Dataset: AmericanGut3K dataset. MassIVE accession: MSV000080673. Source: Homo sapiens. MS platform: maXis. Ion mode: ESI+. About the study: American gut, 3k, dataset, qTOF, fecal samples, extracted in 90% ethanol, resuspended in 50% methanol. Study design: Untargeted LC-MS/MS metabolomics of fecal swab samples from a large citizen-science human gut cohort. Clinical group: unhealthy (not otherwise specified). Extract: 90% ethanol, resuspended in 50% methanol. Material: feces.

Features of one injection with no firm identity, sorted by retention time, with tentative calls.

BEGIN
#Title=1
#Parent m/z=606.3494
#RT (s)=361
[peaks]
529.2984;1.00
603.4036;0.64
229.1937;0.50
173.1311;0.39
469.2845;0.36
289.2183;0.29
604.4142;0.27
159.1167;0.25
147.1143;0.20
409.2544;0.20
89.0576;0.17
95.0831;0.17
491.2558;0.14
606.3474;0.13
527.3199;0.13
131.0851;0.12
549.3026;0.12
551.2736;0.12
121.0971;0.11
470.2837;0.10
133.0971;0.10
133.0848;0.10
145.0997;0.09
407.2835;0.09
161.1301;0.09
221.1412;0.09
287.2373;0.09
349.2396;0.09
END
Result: Ion formula probably C29H52NO12+. This scan alone may not settle the call.

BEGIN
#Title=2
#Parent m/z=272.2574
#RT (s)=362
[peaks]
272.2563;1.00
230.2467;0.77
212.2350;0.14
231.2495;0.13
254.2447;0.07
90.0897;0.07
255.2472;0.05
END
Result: Ion formula C16H34NO2+; adduct and structure open. This scan alone may not settle the call.

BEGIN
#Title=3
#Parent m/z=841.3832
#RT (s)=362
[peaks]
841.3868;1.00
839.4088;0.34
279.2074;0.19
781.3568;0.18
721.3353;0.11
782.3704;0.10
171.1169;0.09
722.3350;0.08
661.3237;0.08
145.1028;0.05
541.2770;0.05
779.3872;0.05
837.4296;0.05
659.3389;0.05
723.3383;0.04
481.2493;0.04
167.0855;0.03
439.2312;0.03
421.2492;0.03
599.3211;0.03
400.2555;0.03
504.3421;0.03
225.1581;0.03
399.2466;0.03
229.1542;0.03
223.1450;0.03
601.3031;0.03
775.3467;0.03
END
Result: Ion formula probably C41H54N8NaO10+. This scan alone may not settle the call.

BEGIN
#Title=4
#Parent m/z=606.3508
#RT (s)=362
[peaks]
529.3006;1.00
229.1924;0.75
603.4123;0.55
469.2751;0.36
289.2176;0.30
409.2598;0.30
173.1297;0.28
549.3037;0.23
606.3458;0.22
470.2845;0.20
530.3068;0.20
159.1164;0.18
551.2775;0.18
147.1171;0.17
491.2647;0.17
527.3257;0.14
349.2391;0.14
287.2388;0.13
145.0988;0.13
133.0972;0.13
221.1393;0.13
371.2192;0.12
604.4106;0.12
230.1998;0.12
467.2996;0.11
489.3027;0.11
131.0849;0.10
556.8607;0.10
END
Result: Ion formula probably C29H52NO12+. This scan alone may not settle the call.

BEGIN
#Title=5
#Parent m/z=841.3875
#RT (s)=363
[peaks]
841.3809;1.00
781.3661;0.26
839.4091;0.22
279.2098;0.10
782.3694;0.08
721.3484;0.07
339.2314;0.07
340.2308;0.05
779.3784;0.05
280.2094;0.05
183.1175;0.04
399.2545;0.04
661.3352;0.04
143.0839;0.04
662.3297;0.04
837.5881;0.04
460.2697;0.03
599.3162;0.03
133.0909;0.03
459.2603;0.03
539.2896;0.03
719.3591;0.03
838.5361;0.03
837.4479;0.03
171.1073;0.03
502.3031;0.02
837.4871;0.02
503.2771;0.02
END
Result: Ion formula probably C41H54N8NaO10+. This scan alone may not settle the call.

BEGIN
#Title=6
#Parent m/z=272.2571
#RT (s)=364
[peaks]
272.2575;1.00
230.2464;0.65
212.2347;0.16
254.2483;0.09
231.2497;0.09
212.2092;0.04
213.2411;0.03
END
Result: Ion formula C16H34NO2+; adduct and structure open. This scan alone may not settle the call.

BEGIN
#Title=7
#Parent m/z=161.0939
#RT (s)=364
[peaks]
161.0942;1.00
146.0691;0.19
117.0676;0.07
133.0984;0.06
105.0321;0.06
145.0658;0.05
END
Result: C9H14NaO+; most likely C9H14O as [M+Na]+. No structure assigned.
Chance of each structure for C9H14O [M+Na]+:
Isophorone, CC1=CC(=O)CC(C)(C)C1 37%
CC(=O)C1CC=C(C)CC1 5%
none of these 58%

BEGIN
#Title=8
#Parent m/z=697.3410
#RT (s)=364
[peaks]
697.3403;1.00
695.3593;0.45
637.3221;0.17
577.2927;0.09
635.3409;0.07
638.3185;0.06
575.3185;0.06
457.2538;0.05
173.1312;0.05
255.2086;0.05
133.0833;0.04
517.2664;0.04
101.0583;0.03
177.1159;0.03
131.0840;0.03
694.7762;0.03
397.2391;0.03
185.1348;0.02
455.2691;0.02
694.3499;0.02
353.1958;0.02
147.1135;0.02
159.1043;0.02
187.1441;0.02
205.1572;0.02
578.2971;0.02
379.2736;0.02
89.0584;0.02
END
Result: Ion formula probably C33H54NaO14+. This scan alone may not settle the call.

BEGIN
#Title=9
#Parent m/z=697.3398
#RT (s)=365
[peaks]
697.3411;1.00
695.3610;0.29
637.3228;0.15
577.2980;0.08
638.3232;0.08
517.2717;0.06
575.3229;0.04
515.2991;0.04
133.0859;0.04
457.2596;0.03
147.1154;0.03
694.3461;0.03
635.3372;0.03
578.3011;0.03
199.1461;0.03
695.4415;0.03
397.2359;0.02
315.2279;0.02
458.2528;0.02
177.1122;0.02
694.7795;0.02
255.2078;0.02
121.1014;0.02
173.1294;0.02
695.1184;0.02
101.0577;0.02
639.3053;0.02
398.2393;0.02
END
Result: Ion formula probably C33H54NaO14+. This scan alone may not settle the call.

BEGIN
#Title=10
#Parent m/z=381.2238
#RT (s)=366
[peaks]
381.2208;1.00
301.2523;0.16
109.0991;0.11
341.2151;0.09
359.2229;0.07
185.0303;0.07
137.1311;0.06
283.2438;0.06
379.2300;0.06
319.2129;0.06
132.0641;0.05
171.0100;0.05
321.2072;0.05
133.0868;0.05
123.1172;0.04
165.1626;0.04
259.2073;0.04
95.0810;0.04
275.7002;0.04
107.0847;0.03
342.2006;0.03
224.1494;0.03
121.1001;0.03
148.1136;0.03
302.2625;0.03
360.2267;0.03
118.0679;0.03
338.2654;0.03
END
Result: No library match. No formula scored well. Fragments with one fitting formula: 123.1172 C9H15+, 121.1001 C9H13+, 107.0847 C8H11+.

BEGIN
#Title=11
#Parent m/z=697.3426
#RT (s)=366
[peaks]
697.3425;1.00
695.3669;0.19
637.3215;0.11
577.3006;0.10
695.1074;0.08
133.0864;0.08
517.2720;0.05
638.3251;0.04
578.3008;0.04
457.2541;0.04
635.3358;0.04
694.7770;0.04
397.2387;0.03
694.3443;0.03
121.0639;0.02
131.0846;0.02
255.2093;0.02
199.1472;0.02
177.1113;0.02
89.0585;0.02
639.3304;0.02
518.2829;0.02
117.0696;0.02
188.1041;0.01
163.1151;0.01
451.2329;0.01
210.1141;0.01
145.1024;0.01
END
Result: Ion formula probably C33H54NaO14+. This scan alone may not settle the call.

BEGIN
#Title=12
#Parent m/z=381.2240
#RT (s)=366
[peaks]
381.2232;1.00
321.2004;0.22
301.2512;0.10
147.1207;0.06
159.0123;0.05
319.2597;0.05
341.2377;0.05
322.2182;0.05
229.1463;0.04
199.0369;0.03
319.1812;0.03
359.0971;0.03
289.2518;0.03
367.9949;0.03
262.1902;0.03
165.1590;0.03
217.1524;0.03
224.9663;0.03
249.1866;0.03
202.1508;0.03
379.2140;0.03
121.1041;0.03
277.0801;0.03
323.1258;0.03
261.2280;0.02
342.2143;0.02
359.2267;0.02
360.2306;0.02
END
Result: Ion formula probably C19H34NaO6+.

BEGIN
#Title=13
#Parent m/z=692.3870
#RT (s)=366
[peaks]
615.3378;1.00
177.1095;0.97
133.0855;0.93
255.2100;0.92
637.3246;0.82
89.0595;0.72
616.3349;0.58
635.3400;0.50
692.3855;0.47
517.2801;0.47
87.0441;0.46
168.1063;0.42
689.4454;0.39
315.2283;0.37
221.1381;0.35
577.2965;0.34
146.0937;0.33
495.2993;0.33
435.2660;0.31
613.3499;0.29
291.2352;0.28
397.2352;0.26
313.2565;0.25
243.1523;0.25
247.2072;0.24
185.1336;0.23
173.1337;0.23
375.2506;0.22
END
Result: Ion formula probably C33H58NO14+.

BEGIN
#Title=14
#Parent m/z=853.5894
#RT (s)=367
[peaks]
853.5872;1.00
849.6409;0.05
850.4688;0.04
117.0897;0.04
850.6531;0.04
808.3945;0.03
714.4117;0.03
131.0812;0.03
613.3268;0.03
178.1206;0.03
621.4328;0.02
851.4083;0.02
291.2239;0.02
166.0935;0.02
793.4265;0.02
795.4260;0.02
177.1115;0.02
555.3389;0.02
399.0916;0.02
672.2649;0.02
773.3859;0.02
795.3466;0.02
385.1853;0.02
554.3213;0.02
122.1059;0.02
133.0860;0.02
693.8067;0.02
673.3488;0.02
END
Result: Ion formula probably C42H86NaO15+. Another ion of the same compound would help confirm this.

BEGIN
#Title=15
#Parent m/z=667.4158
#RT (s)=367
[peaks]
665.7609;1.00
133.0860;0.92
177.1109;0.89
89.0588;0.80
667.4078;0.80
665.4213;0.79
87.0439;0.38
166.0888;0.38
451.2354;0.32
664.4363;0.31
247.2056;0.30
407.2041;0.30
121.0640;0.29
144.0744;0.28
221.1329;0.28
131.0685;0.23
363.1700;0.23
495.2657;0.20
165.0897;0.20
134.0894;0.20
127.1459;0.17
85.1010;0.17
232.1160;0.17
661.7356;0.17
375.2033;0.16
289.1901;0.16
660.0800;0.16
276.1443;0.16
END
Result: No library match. No formula scored well. Fragments with one fitting formula: 133.0860 C6H13O3+, 89.0588 C4H9O2+, 87.0439 C4H7O2+. Often a marker: 133.0860 (polyethylene glycol unit), 89.0588 (polyethylene glycol unit); isomers are possible.

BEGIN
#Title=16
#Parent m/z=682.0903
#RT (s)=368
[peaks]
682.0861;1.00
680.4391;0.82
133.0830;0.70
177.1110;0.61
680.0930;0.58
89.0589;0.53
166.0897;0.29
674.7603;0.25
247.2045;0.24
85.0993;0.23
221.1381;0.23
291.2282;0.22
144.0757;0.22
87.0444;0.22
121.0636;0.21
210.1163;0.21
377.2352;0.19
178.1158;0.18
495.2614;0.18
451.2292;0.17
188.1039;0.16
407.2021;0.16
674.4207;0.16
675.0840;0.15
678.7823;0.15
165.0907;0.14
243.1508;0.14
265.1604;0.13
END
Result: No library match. No formula scored well. Fragments with one fitting formula: 144.0757 C5H10N3O2+, 89.0589 C4H9O2+, 87.0444 C4H7O2+. Often a marker: 89.0589 (polyethylene glycol unit); isomers are possible.

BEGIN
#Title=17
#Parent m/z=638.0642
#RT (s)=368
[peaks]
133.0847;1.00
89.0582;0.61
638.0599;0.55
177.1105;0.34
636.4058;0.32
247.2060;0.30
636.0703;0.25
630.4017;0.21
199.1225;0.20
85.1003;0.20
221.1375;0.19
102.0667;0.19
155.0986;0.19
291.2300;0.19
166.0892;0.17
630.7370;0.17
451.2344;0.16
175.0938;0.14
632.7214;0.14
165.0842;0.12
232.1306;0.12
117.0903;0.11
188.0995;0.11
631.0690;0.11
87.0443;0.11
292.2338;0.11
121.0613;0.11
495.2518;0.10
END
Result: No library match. No formula scored well. Fragments with one fitting formula: 87.0443 C4H7O2+, 85.1003 C6H13+.

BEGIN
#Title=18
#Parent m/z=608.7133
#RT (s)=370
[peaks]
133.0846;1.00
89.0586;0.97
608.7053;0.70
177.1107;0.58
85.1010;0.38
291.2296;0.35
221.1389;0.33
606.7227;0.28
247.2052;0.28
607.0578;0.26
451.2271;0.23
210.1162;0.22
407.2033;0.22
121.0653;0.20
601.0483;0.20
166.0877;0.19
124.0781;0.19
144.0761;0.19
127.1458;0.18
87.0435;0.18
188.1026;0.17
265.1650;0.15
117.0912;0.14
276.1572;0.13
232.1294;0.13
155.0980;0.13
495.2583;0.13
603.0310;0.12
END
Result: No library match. No formula scored well. Fragments with one fitting formula: 121.0653 C8H9O+, 89.0586 C4H9O2+, 85.1010 C6H13+. Often a marker: 89.0586 (polyethylene glycol unit); isomers are possible.

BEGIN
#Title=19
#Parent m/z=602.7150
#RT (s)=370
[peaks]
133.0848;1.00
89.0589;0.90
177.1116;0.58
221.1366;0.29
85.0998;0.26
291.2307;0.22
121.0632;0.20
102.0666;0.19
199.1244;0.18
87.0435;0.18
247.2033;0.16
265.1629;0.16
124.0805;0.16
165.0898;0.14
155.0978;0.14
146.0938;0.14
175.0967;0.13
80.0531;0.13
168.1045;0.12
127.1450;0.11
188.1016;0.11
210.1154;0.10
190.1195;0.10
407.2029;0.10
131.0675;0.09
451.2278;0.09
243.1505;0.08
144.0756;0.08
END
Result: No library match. No formula scored well. Fragments with one fitting formula: 144.0756 C5H10N3O2+, 89.0589 C4H9O2+, 87.0435 C4H7O2+. Often a marker: 89.0589 (polyethylene glycol unit); isomers are possible.
